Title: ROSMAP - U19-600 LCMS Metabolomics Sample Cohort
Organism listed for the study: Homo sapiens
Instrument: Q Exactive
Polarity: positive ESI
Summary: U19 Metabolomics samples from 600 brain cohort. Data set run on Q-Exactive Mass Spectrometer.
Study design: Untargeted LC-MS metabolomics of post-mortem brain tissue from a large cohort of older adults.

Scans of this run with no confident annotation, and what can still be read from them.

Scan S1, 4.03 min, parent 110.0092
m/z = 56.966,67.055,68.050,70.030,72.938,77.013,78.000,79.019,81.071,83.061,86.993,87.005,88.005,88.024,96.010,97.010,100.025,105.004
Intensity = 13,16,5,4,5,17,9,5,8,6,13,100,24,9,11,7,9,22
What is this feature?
Probably not a sample metabolite as such: magnesium adduct ion, MgC3H4NO2+. Confidence 0.94.

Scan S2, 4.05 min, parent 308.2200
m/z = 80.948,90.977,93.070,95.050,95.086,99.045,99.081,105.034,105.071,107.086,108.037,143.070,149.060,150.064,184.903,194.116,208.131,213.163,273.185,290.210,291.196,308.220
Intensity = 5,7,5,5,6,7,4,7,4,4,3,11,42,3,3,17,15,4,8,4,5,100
assignment = -,-,C7H9+,C6H7O+,C7H11+,C5H7O2+,C6H11O+,C7H5O+,C8H9+,C8H11+,-,C7H11O3+,-,-,-,C9H17NNaO2+,C10H19NNaO2+,-,-,C16H29NNaO2+ loss of H2O,-,precursor
Best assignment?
Ion formula probably C16H31NNaO3+. This scan alone may not settle the call. Confidence 0.80.
Candidates for C16H31NO3 [M+Na]+, with the chance of each: 13% Gly-C14:0, CCCCCCCCCCCCCC(=O)NCC(=O)O; 87% other

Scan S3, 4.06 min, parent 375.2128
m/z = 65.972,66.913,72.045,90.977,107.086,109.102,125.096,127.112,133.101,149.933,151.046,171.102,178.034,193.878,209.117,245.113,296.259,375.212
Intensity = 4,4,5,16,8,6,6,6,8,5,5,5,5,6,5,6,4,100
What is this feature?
Small ions: 171.102 C9H15O3+, 133.101 C10H13+, 127.112 C8H15O+, 125.096 C8H13O+, 109.102 C8H13+, 107.086 C8H11+, 72.045 C3H6NO+. No formula scored well. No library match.

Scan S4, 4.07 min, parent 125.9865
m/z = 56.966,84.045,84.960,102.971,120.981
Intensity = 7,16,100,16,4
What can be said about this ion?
Probably not a sample metabolite as such: calcium adduct ion, CaC3H4NO2+. Confidence 0.65.

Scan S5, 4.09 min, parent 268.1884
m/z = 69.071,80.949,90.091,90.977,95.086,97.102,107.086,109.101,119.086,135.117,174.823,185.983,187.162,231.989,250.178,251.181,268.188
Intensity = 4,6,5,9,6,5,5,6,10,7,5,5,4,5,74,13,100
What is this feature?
Mass differences fit H2O to 250.178. Small ions: 97.102 C7H13+. No formula scored well. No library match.

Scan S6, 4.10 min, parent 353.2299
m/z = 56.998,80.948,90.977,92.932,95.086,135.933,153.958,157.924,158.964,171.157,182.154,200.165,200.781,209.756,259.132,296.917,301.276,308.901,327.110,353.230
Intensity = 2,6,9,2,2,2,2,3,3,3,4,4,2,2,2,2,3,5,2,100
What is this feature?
Composition C18H34NaO5+; not identified further. Another ion of the same compound would help confirm this.

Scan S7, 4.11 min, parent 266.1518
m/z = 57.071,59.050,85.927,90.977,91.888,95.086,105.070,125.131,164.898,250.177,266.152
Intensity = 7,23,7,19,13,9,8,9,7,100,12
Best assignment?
Ion formula probably C13H25KNO2+. Another ion of the same compound would help confirm this. Much of the strong signal is not assigned to this ion.

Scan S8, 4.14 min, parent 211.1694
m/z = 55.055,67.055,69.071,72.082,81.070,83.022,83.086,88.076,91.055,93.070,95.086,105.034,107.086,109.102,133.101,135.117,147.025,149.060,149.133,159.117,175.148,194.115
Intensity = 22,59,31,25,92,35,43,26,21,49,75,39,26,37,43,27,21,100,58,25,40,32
assignment = C4H7+,C5H7+,C5H9+,-,C6H9+,-,C6H11+,-,C7H7+,C7H9+,C7H11+,-,C8H11+,C8H13+,C10H13+ loss of C3H10O2,C10H15+ loss of C3H8O2,-,-,C11H17+ loss of C2H6O2,C12H15+ loss of CH8O2,C13H19+ loss of 2 H2O,-
Best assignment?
C13H23O2+; most likely C13H22O2 as [M+H]+. No structure assigned. Confidence 0.84.

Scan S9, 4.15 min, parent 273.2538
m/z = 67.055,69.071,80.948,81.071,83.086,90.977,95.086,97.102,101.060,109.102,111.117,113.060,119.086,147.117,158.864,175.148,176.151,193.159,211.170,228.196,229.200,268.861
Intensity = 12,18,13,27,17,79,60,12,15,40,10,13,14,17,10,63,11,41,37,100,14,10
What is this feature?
Mass differences fit C2H7N to 228.196. Small ions: 111.117 C8H15+, 109.102 C8H13+, 101.060 C5H9O2+, 97.102 C7H13+, 83.086 C6H11+, 69.071 C5H9+, 67.055 C5H7+. No formula scored well. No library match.

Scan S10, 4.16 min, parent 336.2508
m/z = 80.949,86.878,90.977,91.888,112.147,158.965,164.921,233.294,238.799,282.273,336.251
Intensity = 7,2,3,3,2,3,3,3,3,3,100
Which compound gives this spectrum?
Composition C18H35NNaO3+; not identified further. This scan alone may not settle the call.

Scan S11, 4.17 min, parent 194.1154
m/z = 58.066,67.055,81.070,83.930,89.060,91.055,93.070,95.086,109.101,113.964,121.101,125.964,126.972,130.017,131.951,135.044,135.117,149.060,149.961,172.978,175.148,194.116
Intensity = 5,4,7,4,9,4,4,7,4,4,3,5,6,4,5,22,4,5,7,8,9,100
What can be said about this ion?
Composition C9H17NNaO2+; not identified further. Another ion of the same compound would help confirm this.

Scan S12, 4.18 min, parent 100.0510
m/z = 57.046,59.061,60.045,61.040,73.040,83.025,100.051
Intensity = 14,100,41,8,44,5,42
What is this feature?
Mass differences fit HCN to 73.040, HNCO to 57.046. Small ions: 73.040 C2H5N2O+. No formula scored well. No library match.

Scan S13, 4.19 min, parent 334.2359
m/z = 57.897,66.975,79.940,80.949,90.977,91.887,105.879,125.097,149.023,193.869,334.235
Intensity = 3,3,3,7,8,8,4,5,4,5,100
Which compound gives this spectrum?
Ion formula probably C18H33NNaO3+. This scan alone may not settle the call.

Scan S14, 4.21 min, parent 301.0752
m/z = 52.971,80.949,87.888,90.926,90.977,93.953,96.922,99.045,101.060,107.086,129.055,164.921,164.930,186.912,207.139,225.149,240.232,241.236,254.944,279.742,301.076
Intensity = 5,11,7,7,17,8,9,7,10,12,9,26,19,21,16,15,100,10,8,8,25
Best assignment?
Ion formula probably C18H15NaOP+. Another ion of the same compound would help confirm this. Much of the strong signal is not assigned to this ion.

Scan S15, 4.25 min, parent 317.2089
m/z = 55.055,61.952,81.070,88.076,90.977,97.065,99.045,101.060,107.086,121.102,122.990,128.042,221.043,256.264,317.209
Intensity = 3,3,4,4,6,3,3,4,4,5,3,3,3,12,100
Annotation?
Composition C18H30NaO3+; not identified further. Another ion of the same compound would help confirm this.

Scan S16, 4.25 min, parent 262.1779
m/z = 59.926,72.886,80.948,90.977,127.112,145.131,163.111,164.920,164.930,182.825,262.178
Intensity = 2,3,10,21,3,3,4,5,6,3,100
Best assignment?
Composition C14H25NNaO2+; not identified further. Another ion of the same compound would help confirm this.

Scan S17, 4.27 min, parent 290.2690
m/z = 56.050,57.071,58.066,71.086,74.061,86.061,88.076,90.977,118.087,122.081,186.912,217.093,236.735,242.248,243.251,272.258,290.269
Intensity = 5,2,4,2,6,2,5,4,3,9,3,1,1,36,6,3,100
assignment = C3H6N+,C4H9+,C3H8N+,C5H11+,C3H8NO+,C4H8NO+,C4H10NO+,-,C5H12NO2+,C4H12NO3+,-,-,-,C15H32NO+ loss of CH4O2,-,-,precursor
Which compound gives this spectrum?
C16H36NO3+; most likely C16H35NO3 as [M+H]+. No structure assigned. Confidence 0.89.
Candidates for C16H35NO3 [M+H]+, with the chance of each: 49% N,N-bis(2-hydroxyethyl)dodecan-1-amine oxide, CCCCCCCCCCCC[N+]([O-])(CCO)CCO; 51% other

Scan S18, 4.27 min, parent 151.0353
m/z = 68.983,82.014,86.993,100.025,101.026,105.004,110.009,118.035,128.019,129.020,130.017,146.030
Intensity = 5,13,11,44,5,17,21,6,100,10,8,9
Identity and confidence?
Probably not a sample metabolite as such: magnesium adduct ion, MgC5H7N2O2+. Confidence 0.79.

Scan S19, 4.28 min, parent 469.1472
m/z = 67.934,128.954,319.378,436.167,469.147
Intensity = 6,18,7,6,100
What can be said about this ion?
Composition C23H26NaO9+; not identified further. Another ion of the same compound would help confirm this.

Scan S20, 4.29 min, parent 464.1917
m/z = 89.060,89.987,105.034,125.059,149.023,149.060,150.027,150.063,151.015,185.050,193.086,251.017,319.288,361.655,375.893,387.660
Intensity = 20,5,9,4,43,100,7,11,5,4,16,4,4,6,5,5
assignment = C4H9O2+,-,C7H5O+,C7H9O2+,C8H5O3+,C9H9O2+,-,-,-,-,C11H13O3+,-,-,-,-,-
Best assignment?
Ion formula probably C23H30NO9+. This spectrum alone may not be enough to confirm it. Confidence 0.73.
Candidates for C23H26O9 [M+NH4]+, with the chance of each: 5% O=C(OCCOCCOC(=O)c1ccccc1C(=O)OCCOCCO)c1ccccc1 (in silico); 5% O=C(OCCOCCOCCOCCOC(=O)c1ccccc1C(=O)O)c1ccccc1 (in silico); 90% other

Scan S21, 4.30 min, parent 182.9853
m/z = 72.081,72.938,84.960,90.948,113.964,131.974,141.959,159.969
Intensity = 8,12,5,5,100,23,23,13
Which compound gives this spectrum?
Likely inorganic or metal-containing ion. Confidence 0.80.

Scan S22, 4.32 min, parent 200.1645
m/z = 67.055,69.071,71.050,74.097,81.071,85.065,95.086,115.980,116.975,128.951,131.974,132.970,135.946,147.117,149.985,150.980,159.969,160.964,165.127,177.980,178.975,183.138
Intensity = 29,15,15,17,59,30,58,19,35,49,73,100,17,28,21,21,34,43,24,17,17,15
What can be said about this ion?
Ion formula probably C11H22NO2+. Much of the strong signal is not assigned to this ion.
